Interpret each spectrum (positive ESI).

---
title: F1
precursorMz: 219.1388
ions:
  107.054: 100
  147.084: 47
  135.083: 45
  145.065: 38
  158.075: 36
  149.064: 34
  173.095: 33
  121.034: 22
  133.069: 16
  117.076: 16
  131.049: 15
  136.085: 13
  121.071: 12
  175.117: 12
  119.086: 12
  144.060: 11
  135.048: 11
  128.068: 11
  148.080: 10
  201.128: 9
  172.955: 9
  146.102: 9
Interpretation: Tentative composition C14H19O2+. This scan alone may not settle the call. Some main peaks are unassigned, so the spectrum may be mixed. Eluted at 4.4 min.

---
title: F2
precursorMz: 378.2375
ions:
  222.078: 100  # C11H12NO4+ (C9H20N2 lost)
  120.084: 48
  185.166: 36  # C10H21N2O+ (C10H11NO3 lost)
  204.069: 33  # C14H8N2+•
  229.156: 28  # C11H21N2O3+ (C9H11NO lost)
  166.088: 18  # C9H12NO2+
  263.140: 16  # C14H19N2O3+ (C6H13NO lost)
  176.110: 11
  178.050: 11  # C9H8NO3+
  137.030: 9
  214.071: 8
  234.115: 8  # C13H16NO3+ (C7H16N2O lost)
  217.134: 7  # C13H17N2O+ (C7H15NO3 lost)
  183.153: 7
  265.161: 7  # C19H21O+ (CH11N3O3 lost)
  186.173: 7
  230.157: 6
  267.168: 5
  213.066: 5
  116.077: 5
  193.073: 5
  180.070: 5
Interpretation: C20H32N3O4+; most likely C20H31N3O4 as [M+H]+. No structure assigned. (p = 0.82). Eluted at 3.2 min.

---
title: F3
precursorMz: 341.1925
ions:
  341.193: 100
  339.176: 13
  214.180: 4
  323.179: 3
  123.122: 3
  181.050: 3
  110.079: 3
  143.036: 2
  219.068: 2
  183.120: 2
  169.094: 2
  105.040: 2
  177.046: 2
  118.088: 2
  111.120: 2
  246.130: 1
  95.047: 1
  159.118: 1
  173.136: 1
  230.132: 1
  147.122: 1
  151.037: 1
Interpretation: Small ions: 159.118 C12H15+, 118.088 C5H12NO2+. Eluted at 4.0 min.

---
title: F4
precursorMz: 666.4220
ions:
  275.175: 100
  388.258: 52  # C17H34N5O5+
  501.341: 48  # C34H45O3+ (C3H11N5O3 lost)
  247.181: 47  # C15H23N2O+
  100.117: 41
  276.178: 15
  502.346: 14
  389.260: 14
  248.183: 9
  210.149: 8  # C12H20NO2+
  227.176: 8  # C12H23N2O2+
  357.213: 7  # C16H29N4O5+
  279.171: 6
  101.121: 3
  374.240: 3
  622.039: 3
  142.091: 3
  114.097: 3
Interpretation: C37H56N5O6+; most likely C37H55N5O6 as [M+H]+. No structure assigned. (p = 0.81). Eluted at 4.5 min.

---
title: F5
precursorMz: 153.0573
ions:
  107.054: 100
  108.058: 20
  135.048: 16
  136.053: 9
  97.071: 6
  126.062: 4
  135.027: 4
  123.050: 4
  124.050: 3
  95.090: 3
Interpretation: Candidate ion formulas, none certain: C5H13O3S+ (42% of fragment height). If right, neutral C5H12O3S, [M+H]+. Assuming C5H13O3S+: main product ions: 135.048 C5H11O2S+, 107.054 C4H11OS+. Losses from the precursor: H2O to 135.048, CH2O2 to 107.054. Eluted at 3.8 min.

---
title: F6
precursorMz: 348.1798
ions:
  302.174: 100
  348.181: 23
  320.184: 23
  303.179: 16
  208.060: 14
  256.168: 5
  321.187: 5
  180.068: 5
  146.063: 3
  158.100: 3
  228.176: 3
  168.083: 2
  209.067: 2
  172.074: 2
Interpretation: Tentative composition C19H26NO5+. This scan alone may not settle the call. Eluted at 4.2 min.

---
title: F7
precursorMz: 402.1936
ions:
  263.163: 100
  151.077: 100  # C9H11O2+
  149.064: 76  # C6H13O2S+
  169.088: 71  # C9H13O3+
  245.155: 60  # C16H21O2+ (C3H11NO4S lost)
  165.055: 39  # C9H9O3+
  227.144: 32  # C16H19O+ (C3H13NO5S lost)
  281.177: 28
  133.068: 26  # C6H13OS+
  217.160: 25  # C15H21O+ (C4H11NO5S lost)
  135.045: 23  # C8H7O2+
  175.073: 23
  153.059: 20  # C5H13O3S+
  113.102: 19
  189.090: 17
  199.153: 17  # C12H23S+
  152.083: 16
  185.099: 15  # C10H17OS+
  167.072: 14  # C9H11O3+
  193.088: 14  # C11H13O3+
  235.165: 14
  147.081: 14  # C10H11O+
Interpretation: C19H32NO6S+; most likely C19H31NO6S as [M+H]+. No structure assigned. (p = 0.81). Eluted at 3.5 min.

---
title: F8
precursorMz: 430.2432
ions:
  216.124: 100  # C10H18NO4+
  159.067: 30
  217.126: 11
  115.044: 11
  120.083: 10
  123.121: 10
  430.243: 7  # C21H36NO8+ (precursor)
  201.127: 5  # C14H17O+
  151.045: 5
  173.133: 4  # C13H17+
  99.051: 4
  102.095: 4
  130.066: 3
  268.103: 3
  263.164: 3
  298.201: 3
  160.072: 3
  256.104: 3
  264.167: 3
  218.127: 2
  217.103: 2
  242.129: 2
Interpretation: [M+H]+ of C21H35NO8; best candidate, uncertain: COC(=O)CCC(=O)OCCN1C(C)(C)CC(OC(=O)CCC(=O)OC)CC1(C)C. This scan alone may not settle the call. (p = 0.60). Eluted at 3.3 min.
Structure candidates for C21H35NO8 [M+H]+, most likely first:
COC(=O)CCC(=O)OCCN1C(C)(C)CC(OC(=O)CCC(=O)OC)CC1(C)C (0.60)
none of these (0.40)

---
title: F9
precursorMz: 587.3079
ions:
  213.124: 100  # C10H17N2O3+
  234.114: 64  # C13H16NO3+
  262.108: 31  # C14H16NO4+
  235.117: 15
  116.077: 11
  214.129: 11
  178.049: 6
  558.012: 5
  232.096: 5
  263.112: 5
  184.077: 4
  179.051: 4
  215.126: 3
  192.072: 3
  162.024: 3
  110.078: 3
  263.157: 2
  223.139: 2
  241.080: 2
  258.109: 2
  185.079: 2
  242.095: 2
Interpretation: C30H43N4O8+; most likely C30H42N4O8 as [M+H]+. No structure assigned. Another ion of the same compound would help confirm this. (p = 0.86). Eluted at 4.0 min.

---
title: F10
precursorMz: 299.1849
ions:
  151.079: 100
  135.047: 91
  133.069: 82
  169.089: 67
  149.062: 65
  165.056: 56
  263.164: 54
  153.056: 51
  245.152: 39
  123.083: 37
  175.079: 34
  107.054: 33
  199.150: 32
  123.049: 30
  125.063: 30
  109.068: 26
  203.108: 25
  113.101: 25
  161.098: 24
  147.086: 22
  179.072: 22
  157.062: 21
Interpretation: C16H27O5+; most likely C16H26O5 as [M+H]+. No structure assigned. Some main peaks are unassigned, so the spectrum may be mixed. Eluted at 3.9 min.

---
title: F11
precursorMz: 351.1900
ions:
  192.103: 100  # C11H14NO2+ (C7H13NO3 lost)
  132.085: 54
  193.106: 12
  114.132: 6
  130.067: 6
  135.085: 6
  105.075: 5
  120.086: 4
  133.087: 4
  119.077: 4
  117.062: 3
Interpretation: Tentative composition C18H27N2O5+. This scan alone may not settle the call. (p = 0.72). Eluted at 3.5 min.

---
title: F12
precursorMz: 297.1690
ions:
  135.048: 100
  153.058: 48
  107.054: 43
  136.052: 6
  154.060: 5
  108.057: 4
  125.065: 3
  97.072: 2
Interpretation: Tentative composition C16H25O5+. Some main peaks are unassigned, so the spectrum may be mixed. Eluted at 3.8 min.

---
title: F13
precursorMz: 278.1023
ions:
  165.021: 100
  166.053: 50
  178.054: 41
  222.040: 40  # C10H8NO5+ (C4H8 lost)
  232.170: 30
  232.099: 24  # C13H14NO3+ (CH2O2 lost)
  123.046: 23  # C7H7O2+ (C7H9NO3 lost)
  166.023: 20
  194.050: 18
  192.070: 17
  174.057: 15  # C10H8NO2+ (C4H8O3 lost)
  177.047: 14
  165.066: 14
  191.023: 13  # C9H5NO4+•
  233.104: 12
  190.053: 11
  240.049: 11
  186.129: 11
  150.057: 10  # C8H8NO2+ (C6H8O3 lost)
  176.037: 10  # C9H6NO3+ (C5H10O2 lost)
  163.041: 10  # C9H7O3+ (C5H9NO2 lost)
  107.051: 9
Interpretation: Composition C14H16NO5+; not identified further. This scan alone may not settle the call. (p = 0.97). Eluted at 3.7 min.

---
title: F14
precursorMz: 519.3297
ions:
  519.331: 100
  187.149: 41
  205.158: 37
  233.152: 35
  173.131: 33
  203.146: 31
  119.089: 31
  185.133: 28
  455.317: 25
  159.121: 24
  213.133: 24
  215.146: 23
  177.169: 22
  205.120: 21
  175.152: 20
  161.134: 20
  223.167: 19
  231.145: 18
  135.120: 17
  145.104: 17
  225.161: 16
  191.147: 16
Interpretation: Composition C30H47O7+; not identified further. Eluted at 4.4 min.

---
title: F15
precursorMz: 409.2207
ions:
  215.108: 100  # C14H15O2+ (C8H18O5 lost)
  263.164: 55  # C16H23O3+ (C6H10O4 lost)
  187.115: 46
  245.156: 39  # C16H21O2+ (C6H12O5 lost)
  327.198: 39  # C21H27O3+ (CH6O4 lost)
  243.102: 38
  151.079: 35
  203.073: 26  # C12H11O3+
  133.067: 23
  197.097: 22  # C14H13O+
  169.088: 21
  165.057: 21
  225.092: 20
  363.217: 20  # C21H31O5+ (CH2O2 lost)
  147.085: 20
  261.111: 20
  233.118: 20  # C14H17O3+ (C8H16O4 lost)
  199.078: 19  # C13H11O2+
  264.167: 18
  281.178: 18  # C16H25O4+ (C6H8O3 lost)
  175.080: 18
  217.157: 18
Interpretation: C22H33O7+; most likely C22H32O7 as [M+H]+. No structure assigned. (p = 0.89). Eluted at 4.2 min.
Structure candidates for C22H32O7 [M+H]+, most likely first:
Trichodermatide A, CCCCCCC1OC23CCC(O)C4(O)OC5=C(C(=O)C(O)CC5)C(CC1O2)C34 (0.41)
none of these (0.59)

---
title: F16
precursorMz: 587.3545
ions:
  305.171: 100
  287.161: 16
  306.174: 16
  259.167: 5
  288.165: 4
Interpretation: Tentative composition C32H52NaO8+. Another ion of the same compound would help confirm this. Eluted at 4.3 min.

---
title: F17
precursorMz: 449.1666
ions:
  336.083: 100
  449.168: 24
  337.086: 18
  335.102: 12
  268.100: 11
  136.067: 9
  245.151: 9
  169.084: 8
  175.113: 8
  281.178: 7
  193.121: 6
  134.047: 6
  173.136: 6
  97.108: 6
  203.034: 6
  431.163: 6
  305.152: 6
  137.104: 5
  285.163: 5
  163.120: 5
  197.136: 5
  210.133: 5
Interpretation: Candidate ion formulas, none certain: C20H25N4O8+ (83% of fragment height). Eluted at 4.0 min.

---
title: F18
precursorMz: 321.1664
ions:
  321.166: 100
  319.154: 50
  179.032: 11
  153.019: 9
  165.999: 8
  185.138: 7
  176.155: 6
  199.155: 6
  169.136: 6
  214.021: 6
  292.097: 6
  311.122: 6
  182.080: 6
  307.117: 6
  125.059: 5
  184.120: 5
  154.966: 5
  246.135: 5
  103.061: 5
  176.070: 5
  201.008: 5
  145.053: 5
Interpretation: Losses from the precursor: C2H5NO2 to 246.135. Small ions: 169.136 C9H17N2O+. Eluted at 3.9 min.

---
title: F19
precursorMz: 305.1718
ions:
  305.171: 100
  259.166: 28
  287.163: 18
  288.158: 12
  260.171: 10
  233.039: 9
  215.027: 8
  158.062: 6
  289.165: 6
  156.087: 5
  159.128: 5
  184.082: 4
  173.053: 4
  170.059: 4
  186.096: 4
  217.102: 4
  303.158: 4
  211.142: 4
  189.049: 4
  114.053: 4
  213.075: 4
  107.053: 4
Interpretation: Tentative composition C16H26NaO4+. Another ion of the same compound would help confirm this. Eluted at 4.3 min.

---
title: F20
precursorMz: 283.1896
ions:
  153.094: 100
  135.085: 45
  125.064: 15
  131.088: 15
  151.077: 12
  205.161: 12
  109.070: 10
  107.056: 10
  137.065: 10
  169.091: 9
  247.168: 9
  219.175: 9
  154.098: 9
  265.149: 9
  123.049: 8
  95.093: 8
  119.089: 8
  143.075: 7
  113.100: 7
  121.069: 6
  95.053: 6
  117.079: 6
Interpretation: Composition C16H27O4+; not identified further. Some main peaks are unassigned, so the spectrum may be mixed. Eluted at 4.4 min.

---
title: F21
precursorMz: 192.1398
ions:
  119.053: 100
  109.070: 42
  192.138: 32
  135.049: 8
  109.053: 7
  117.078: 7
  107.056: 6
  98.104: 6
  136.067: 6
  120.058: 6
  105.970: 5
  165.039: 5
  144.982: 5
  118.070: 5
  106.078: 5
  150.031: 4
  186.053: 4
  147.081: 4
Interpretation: Composition C12H18NO+; not identified further. Some main peaks are unassigned, so the spectrum may be mixed. Eluted at 4.5 min.

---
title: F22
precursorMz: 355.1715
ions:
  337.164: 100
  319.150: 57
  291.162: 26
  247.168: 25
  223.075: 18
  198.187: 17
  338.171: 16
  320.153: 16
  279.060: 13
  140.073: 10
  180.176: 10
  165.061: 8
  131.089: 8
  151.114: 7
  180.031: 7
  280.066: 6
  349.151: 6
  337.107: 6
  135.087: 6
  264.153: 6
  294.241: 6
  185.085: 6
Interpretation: Losses from the precursor: H2O to 337.164. Small ions: 151.114 C10H15O+. Eluted at 4.2 min.

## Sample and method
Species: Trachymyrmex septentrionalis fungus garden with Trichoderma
MS platform: impact
Study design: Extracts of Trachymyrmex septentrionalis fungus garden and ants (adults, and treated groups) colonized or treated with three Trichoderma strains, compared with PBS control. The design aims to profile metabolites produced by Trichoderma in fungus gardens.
Treatment: Trichoderma sp. JKS1879
Material: fungus garden
Extract: dichloromethane-methanol 2:1
Project: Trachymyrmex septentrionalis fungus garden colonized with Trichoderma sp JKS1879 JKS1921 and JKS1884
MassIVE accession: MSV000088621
